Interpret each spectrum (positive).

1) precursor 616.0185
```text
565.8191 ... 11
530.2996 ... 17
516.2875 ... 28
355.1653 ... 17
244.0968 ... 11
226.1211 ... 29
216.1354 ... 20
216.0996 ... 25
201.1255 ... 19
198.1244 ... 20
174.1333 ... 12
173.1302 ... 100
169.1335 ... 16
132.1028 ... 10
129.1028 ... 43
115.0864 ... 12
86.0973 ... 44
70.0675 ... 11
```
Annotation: Small ions: 115.0864 C5H11N2O+, 86.0973 C5H12N+. Often a marker: 86.0973 (leucine or isoleucine immonium); isomers are possible. Retention 223 s.

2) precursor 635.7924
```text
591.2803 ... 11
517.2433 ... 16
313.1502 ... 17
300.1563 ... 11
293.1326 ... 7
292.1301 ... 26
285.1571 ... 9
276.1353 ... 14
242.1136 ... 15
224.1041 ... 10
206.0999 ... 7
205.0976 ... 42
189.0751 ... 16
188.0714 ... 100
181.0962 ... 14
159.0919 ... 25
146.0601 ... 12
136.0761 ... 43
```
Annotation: Unknown. Retention 225 s.

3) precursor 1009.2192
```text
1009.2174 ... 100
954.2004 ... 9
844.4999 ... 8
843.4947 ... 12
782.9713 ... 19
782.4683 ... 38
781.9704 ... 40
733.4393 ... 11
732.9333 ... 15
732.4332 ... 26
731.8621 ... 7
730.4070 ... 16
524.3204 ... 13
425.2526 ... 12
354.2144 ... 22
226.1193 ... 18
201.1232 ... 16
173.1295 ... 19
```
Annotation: Not annotated. Retention 225 s.

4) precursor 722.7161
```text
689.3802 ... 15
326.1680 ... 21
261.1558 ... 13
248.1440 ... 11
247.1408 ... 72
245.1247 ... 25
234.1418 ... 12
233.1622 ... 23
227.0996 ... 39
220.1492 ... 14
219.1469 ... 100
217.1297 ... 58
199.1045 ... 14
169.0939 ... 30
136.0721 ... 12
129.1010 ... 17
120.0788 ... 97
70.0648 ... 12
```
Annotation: Small ions: 70.0648 C4H8N+. Retention 228 s.

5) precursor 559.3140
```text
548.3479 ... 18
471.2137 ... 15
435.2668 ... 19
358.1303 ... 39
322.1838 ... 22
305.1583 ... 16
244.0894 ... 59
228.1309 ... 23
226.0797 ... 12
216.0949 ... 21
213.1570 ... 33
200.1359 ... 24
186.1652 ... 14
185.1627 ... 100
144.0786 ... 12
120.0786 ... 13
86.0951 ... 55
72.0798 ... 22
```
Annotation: Small ions: 86.0951 C5H12N+, 72.0798 C4H10N+. Often a marker: 86.0951 (leucine or isoleucine immonium); isomers are possible. Retention 230 s.

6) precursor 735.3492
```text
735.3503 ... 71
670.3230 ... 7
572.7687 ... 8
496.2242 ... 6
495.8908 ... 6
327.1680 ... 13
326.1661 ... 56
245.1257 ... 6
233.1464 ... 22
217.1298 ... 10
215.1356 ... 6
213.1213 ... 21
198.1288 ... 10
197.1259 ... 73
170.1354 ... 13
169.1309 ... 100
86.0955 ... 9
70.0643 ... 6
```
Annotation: Small ions: 86.0955 C5H12N+, 70.0643 C4H8N+. Retention 232 s.

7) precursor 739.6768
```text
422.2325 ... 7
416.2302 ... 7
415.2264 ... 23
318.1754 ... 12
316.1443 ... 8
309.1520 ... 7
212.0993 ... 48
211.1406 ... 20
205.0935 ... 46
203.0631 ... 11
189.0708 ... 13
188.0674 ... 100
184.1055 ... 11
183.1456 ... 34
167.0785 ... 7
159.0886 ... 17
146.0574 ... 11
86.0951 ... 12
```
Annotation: Small ions: 86.0951 C5H12N+. Retention 237 s.

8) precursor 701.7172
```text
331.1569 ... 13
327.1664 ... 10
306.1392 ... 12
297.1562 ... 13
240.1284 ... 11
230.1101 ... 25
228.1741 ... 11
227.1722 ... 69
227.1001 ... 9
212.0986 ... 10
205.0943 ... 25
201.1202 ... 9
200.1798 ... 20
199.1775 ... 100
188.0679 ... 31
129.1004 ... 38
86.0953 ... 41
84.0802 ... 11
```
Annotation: Small ions: 86.0953 C5H12N+, 84.0802 C5H10N+. Often a marker: 86.0953 (leucine or isoleucine immonium); isomers are possible. Retention 238 s.

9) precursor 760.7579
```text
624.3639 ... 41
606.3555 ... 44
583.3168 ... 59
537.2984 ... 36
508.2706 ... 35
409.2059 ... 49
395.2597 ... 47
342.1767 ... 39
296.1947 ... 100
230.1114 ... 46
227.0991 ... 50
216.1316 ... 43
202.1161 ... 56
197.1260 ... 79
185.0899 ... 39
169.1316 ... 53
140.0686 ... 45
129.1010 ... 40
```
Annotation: No confident match or formula. Retention 247 s.

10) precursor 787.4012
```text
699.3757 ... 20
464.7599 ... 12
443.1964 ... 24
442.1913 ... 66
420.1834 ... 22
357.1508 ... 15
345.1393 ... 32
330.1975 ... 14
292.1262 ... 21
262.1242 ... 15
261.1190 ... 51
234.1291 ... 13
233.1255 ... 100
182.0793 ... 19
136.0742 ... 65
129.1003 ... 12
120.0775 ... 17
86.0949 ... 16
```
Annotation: Unknown. Retention 247 s.

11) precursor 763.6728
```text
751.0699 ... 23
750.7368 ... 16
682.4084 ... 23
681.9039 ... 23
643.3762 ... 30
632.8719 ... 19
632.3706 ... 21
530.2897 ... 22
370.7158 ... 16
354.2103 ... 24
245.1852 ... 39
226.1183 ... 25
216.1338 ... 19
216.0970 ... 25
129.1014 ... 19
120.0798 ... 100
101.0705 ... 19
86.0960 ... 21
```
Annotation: Small ions: 101.0705 C4H9N2O+, 86.0960 C5H12N+. Often a marker: 86.0960 (leucine or isoleucine immonium); isomers are possible. Retention 250 s.

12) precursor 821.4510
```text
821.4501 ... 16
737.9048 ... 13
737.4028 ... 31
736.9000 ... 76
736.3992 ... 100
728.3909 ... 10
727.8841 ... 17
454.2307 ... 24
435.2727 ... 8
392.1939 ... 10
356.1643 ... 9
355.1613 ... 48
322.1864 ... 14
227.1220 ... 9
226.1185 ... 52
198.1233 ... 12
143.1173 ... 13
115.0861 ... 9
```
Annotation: Small ions: 115.0861 C5H11N2O+. Retention 253 s.

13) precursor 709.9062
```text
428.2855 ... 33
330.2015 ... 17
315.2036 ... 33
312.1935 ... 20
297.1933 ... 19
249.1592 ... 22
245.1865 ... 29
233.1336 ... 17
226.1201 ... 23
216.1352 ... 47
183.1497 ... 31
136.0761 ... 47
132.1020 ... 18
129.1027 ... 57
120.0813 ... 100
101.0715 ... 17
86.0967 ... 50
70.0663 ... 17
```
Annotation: Small ions: 120.0813 C8H10N+, 101.0715 C4H9N2O+, 86.0967 C5H12N+, 70.0663 C4H8N+. Often a marker: 120.0813 (phenylalanine immonium), 86.0967 (leucine or isoleucine immonium), 70.0663 (proline immonium); isomers are possible. Retention 255 s.

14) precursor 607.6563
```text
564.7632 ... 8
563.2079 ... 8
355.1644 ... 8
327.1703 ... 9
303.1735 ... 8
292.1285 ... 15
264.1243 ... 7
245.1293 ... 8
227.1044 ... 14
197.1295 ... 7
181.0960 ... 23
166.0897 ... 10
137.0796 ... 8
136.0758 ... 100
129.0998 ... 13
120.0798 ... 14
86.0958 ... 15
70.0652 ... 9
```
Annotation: Small ions: 86.0958 C5H12N+, 70.0652 C4H8N+. Often a marker: 86.0958 (leucine or isoleucine immonium); isomers are possible. Retention 260 s.

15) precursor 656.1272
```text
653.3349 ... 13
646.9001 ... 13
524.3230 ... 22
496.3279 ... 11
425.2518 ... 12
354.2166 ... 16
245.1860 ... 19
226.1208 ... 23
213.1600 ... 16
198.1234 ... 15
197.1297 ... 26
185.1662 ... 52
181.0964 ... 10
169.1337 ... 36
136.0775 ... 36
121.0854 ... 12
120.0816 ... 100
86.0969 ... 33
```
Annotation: Small ions: 120.0816 C8H10N+, 86.0969 C5H12N+. Often a marker: 120.0816 (phenylalanine immonium), 86.0969 (leucine or isoleucine immonium); isomers are possible. Retention 262 s.

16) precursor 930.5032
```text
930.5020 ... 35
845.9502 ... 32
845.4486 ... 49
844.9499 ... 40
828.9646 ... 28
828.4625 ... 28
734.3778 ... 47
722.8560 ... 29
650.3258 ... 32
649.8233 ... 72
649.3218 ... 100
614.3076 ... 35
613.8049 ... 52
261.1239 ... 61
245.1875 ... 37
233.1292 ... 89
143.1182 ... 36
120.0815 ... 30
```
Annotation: Small ions: 120.0815 C8H10N+. Often a marker: 120.0815 (phenylalanine immonium); isomers are possible. Retention 262 s.

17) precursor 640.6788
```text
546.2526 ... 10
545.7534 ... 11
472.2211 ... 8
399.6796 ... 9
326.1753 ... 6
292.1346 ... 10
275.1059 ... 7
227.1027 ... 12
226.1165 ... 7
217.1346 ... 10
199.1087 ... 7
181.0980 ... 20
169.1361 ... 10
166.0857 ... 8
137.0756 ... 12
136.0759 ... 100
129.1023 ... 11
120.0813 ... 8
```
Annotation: Small ions: 120.0813 C8H10N+. Retention 267 s.

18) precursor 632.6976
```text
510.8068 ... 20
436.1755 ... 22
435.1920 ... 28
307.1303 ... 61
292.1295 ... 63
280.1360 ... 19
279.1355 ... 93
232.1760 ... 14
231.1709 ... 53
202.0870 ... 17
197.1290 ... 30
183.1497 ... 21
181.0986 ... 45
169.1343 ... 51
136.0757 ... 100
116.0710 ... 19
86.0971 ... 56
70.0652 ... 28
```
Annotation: Small ions: 116.0710 C5H10NO2+, 86.0971 C5H12N+, 70.0652 C4H8N+. Often a marker: 86.0971 (leucine or isoleucine immonium), 70.0652 (proline immonium); isomers are possible. Retention 272 s.

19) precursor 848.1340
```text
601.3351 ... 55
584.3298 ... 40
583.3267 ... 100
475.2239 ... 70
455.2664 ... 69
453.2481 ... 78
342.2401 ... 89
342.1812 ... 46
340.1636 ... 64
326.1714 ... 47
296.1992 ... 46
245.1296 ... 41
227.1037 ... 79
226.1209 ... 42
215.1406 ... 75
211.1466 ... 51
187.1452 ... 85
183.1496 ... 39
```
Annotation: Unknown. Retention 276 s.

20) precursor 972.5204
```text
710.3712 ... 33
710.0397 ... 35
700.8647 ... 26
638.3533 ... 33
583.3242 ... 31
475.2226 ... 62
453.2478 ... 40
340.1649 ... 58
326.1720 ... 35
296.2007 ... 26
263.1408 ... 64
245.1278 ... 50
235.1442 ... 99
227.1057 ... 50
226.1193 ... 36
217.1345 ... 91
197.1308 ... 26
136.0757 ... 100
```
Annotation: Unassigned. Retention 286 s.

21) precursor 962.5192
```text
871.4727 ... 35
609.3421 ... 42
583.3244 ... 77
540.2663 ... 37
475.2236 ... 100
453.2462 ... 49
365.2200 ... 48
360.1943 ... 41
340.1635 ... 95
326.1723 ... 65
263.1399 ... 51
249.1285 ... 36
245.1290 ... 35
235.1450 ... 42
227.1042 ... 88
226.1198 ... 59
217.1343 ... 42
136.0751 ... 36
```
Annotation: Unassigned. Retention 296 s.

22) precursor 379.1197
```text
331.2170 ... 7
286.0792 ... 4
285.0760 ... 10 = C16H13O5+
274.0808 ... 5
273.0793 ... 27
183.0297 ... 18 = C8H7O5+
166.0246 ... 12
165.0186 ... 100 = C8H5O4+
153.0199 ... 12 = C7H5O4+
147.0435 ... 7 = C9H7O2+
123.0095 ... 4
107.0504 ... 14 = C7H7O+
```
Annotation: C22H19O6+; most likely C22H18O6 as [M+H]+. No structure assigned. Likely class: Diarylheptanoids. This scan alone may not settle the call. Retention 303 s.

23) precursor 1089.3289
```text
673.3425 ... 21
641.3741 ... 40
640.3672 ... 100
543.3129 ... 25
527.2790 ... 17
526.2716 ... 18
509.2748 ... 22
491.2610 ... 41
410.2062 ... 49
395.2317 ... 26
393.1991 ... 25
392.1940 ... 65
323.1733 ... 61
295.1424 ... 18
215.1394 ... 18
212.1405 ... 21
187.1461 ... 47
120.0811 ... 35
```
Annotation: Small ions: 120.0811 C8H10N+. Often a marker: 120.0811 (phenylalanine immonium); isomers are possible. Retention 305 s.

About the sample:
Sample origin: Mus musculus
Mass spectrometer: impact
Study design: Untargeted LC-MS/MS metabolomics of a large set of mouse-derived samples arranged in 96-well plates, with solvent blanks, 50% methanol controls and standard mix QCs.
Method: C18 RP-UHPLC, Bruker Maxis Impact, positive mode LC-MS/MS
